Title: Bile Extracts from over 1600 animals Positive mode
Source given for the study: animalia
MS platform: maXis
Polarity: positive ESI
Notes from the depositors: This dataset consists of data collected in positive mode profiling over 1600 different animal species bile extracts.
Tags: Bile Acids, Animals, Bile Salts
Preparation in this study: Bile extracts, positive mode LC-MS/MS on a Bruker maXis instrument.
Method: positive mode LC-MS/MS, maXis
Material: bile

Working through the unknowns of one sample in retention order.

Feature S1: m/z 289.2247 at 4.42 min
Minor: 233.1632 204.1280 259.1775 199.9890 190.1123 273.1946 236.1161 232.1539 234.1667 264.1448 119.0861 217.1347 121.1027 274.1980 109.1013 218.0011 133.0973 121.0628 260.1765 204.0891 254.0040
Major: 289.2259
Neutral losses: C4H8 to 233.1632. Low-mass fragments fit 109.1013 C8H13+. No confident formula. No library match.

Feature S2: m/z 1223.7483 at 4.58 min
Minor: 612.3731 434.3164
Moderate: 433.3139 415.3026 451.3223
Major: 432.3088 [C26H42NO4+] 414.2986 [C26H40NO3+] 450.3206 [C26H44NO5+]
Best ion formula, uncertain: C64H107N2O20+. Another ion of the same compound would help confirm this. Confidence 0.66.

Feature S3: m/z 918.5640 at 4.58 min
Minor: 471.2886 451.3245 416.3015 472.2906
Moderate: 450.3204 415.3037 433.3122
Major: 414.3011 [C26H40NO3+] 432.3087 470.2875
Best ion formula, uncertain: C52H81NNaO11+. Another ion of the same compound would help confirm this. Confidence 0.68.
